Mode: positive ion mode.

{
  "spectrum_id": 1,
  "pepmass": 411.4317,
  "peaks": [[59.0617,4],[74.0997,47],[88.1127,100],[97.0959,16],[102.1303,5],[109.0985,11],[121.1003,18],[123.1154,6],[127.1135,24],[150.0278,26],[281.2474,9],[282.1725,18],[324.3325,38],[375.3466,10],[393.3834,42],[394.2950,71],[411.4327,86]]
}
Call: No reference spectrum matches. No confident formula. By mass alone: 121.1003 C9H13+, 88.1127 C5H14N+. Elutes at 4.5 min.

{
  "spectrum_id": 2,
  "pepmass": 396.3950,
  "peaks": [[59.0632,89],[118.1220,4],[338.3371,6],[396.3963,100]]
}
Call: Ion formula probably C24H50N3O+. This ion alone may not settle the call. Elutes at 4.6 min.

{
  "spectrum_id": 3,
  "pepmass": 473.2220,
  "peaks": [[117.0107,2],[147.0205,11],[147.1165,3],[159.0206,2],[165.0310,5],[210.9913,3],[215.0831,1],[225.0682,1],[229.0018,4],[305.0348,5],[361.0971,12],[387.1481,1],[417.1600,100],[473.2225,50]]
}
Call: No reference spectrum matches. Ranked ion formulas (unconfirmed): C23H39O6P2+ (100% of fragment height). Losses from the precursor: C4H8 to 417.1600. Elutes at 4.6 min.

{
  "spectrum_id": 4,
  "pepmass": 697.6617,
  "peaks": [[59.0637,7],[73.0774,3],[184.0761,6],[360.3273,100,"C24H42NO+"],[512.2657,6],[514.4548,4],[637.3232,12],[638.4675,2]]
}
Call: Ion formula probably C44H86N2NaO2+. This scan alone may not settle the call. Elutes at 4.6 min.

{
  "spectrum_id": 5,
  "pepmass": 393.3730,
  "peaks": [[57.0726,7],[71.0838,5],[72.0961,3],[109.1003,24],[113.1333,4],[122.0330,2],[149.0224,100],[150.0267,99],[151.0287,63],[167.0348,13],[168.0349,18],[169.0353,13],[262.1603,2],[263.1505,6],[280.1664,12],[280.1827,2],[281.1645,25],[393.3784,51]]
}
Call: Ion formula probably C26H49O2+. This ion alone may not settle the call. Elutes at 4.6 min.

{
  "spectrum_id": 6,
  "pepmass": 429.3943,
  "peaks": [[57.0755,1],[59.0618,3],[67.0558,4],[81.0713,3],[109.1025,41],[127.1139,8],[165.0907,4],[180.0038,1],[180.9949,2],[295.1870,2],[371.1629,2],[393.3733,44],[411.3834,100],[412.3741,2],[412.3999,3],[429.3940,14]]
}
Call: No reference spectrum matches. No confident formula. Losses from the precursor: H2O to 411.3834, 2 H2O to 393.3733. Elutes at 4.6 min.

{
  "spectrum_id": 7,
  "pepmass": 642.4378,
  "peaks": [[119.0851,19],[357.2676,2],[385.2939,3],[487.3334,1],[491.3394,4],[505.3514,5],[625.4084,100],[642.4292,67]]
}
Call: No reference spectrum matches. Ranked ion formulas (unconfirmed): C38H60NO7+ (95% of fragment height). Assuming C38H60NO7+: peaks explained: 625.4084 C38H57O7+, 505.3514 C30H49O6+, 119.0851 C9H11+. Losses from the precursor: NH3 to 625.4084. Elutes at 4.6 min.

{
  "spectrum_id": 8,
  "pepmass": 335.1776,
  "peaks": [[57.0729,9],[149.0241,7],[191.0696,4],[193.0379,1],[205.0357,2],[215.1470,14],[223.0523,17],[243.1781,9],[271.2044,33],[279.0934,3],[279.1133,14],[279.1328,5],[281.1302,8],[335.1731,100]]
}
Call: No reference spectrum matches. Ranked ion formulas (unconfirmed): C19H28O3P+ (56% of fragment height). Elutes at 4.6 min.

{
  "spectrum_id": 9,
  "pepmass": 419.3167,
  "peaks": [[57.0717,5],[71.0860,15,"C5H11+"],[85.1013,9,"C6H13+"],[127.1462,10],[147.1147,3],[149.0228,69,"C8H5O3+"],[167.0336,5,"C8H7O4+"],[228.9992,2],[275.1552,3],[275.1644,11,"C17H23O3+ (loss of C9H20O)"],[275.1881,2],[279.1185,2],[293.1751,15,"C17H25O4+ (loss of C9H18)"],[307.0357,4],[337.1917,2],[362.0992,2],[363.1060,8],[419.3164,100,"C26H43O4+ (precursor)"]]
}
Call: C26H43O4+; most likely C26H42O4 as [M+H]+. No structure assigned. This scan alone may not settle the call. Elutes at 4.6 min.

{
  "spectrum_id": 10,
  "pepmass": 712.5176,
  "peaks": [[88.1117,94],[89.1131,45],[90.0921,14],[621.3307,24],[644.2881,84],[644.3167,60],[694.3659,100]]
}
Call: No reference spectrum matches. No confident formula. By mass alone: 90.0921 C4H12NO+, 88.1117 C5H14N+. Elutes at 4.6 min.

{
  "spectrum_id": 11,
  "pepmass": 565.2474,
  "peaks": [[159.0793,1],[205.0437,1],[215.1421,2],[223.0510,11,"C11H12O3P+"],[241.0611,1],[241.1881,1],[271.2042,4,"C19H27O+"],[279.1147,9,"C15H20O3P+"],[297.1258,2],[335.1765,5],[377.0847,1],[397.0638,3],[413.3269,2],[431.3243,1],[453.1267,15],[507.5484,1],[509.1862,64,"C25H35O7P2+ (loss of C4H8)"],[565.2490,100,"C29H43O7P2+ (precursor)"]]
}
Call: Ion formula probably C29H43O7P2+. Elutes at 4.7 min.

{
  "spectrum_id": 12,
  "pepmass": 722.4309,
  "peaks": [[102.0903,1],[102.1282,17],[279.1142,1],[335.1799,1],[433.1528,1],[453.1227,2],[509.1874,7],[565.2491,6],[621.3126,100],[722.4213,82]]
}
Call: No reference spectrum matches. Ranked ion formulas (unconfirmed): C35H64NO14+ (92% of fragment height). By mass alone: 102.1282 C6H16N+. Elutes at 4.7 min.

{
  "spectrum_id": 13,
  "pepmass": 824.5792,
  "peaks": [[184.0729,18,"C5H15NO4P+"],[621.3120,1],[704.3067,2],[806.5684,100,"C46H81NO8P+ (loss of H2O)"],[824.5794,99,"C46H83NO9P+ (precursor)"]]
}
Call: Ion formula probably C46H83NO9P+. Elutes at 4.7 min.

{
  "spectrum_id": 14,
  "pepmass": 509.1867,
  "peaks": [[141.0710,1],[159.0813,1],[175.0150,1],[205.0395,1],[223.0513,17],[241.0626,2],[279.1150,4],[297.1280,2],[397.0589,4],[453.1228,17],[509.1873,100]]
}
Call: Reads as metal adduct ion. Elutes at 4.7 min.

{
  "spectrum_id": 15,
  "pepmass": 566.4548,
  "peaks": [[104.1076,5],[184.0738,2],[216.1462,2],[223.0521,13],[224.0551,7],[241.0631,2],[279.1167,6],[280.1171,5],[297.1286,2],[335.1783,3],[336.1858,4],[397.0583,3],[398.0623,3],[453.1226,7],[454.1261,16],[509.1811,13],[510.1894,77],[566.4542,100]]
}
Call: Ion formula probably C30H65NO6P+. Elutes at 4.7 min.

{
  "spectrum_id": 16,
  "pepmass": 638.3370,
  "peaks": [[223.0524,2],[271.2056,2],[279.1143,2],[335.1771,3],[453.1234,4,"C21H27O7P2+ (loss of C12H27N)"],[509.1859,18,"C25H35O7P2+ (loss of C8H19N)"],[565.2493,18,"C29H43O7P2+ (loss of C4H11N)"],[621.3116,100,"C33H51O7P2+ (loss of NH3)"],[638.3388,21,"C33H54NO7P2+ (precursor)"]]
}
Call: Ion formula probably C33H54NO7P2+. Elutes at 4.9 min.
Ranked candidates for C33H50O7P2 [M+NH4]+: CC(C)(C)c1ccc(OP2OCC3(CO2)COP(=O)(Oc2ccc(C(C)(C)C)cc2C(C)(C)C)OC3)c(C(C)(C)C)c1: 39%; not listed: 61%

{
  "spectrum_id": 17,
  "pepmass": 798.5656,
  "peaks": [[184.0732,15,"C5H15NO4P+"],[391.2845,5,"C24H39O4+"],[780.5538,74,"C44H79NO8P+ (loss of H2O)"],[798.5652,100,"C44H81NO9P+ (precursor)"]]
}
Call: C44H81NO9P+; most likely C44H80NO9P as [M+H]+. No structure assigned. Likely class: Glycerophospholipids. Elutes at 5.0 min.

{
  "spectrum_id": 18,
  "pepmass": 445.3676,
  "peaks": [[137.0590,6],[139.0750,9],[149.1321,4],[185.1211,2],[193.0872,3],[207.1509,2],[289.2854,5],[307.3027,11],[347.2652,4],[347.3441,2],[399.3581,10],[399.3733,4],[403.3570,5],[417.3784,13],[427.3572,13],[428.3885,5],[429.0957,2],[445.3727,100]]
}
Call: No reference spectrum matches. No confident formula. Losses from the precursor: H2O to 427.3572, C2H2O to 403.3570. By mass alone: 149.1321 C11H17+. Elutes at 5.0 min.

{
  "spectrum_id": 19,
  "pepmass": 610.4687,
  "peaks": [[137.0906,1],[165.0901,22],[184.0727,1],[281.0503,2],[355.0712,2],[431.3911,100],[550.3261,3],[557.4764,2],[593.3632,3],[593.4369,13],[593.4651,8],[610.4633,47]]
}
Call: Ion formula C35H64NO7+; adduct and structure open. Elutes at 5.0 min.

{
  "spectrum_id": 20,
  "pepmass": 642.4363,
  "peaks": [[105.0700,8,"C8H9+"],[119.0856,2],[385.2907,3],[385.3050,2],[505.3407,5],[505.3718,2],[513.1976,2],[519.3455,3],[589.4827,3],[601.4565,2],[607.3886,1],[625.3148,7],[625.4117,100,"C38H57O7+ (loss of NH3)"],[625.4623,2],[642.4342,66,"C38H60NO7+ (precursor)"]]
}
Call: Ion formula probably C38H60NO7+. Elutes at 5.0 min.
Ranked candidates for C38H56O7 [M+NH4]+: CCCCCCCCCCCCCCCC(=O)OCC(O)C1OC(c2ccc(C)cc2)OC2COC(c3ccc(C)cc3)OC21 (in silico): 10%; not listed: 90%

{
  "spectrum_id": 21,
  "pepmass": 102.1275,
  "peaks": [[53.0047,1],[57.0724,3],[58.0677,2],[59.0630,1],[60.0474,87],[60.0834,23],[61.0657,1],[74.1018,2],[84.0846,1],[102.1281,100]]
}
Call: Ion formula probably C6H16N+. Elutes at 5.0 min.

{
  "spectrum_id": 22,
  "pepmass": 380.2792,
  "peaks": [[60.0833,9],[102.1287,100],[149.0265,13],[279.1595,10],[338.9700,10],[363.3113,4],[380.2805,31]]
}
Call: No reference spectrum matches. Ranked ion formulas (unconfirmed): C22H38NO4+ (67% of fragment height). If right, neutral C22H37NO4, [M+H]+. Assuming C22H38NO4+: fragments: 279.1595 C16H23O4+, 102.1287 C6H16N+. Elutes at 5.1 min.

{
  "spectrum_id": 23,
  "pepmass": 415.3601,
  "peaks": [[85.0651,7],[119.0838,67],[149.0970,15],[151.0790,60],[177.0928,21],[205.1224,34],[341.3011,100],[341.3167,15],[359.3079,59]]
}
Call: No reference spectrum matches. No confident formula. By mass alone: 149.0970 C10H13O+, 85.0651 C5H9O+. Elutes at 5.1 min.

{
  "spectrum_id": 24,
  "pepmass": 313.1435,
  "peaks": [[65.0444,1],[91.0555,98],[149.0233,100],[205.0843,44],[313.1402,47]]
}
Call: Ion formula C19H21O4+; adduct and structure open. This scan alone may not settle the call. Elutes at 5.1 min.

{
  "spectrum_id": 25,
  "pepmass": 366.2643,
  "peaks": [[88.0772,2],[88.1122,100,"C5H14N+"],[279.0926,4],[282.1398,1],[283.1423,2],[284.2968,11],[366.2637,43,"C21H36NO4+ (precursor)"]]
}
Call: Ion formula probably C21H36NO4+. Elutes at 5.1 min.

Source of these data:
This injection: run type: pooled QC
Dataset: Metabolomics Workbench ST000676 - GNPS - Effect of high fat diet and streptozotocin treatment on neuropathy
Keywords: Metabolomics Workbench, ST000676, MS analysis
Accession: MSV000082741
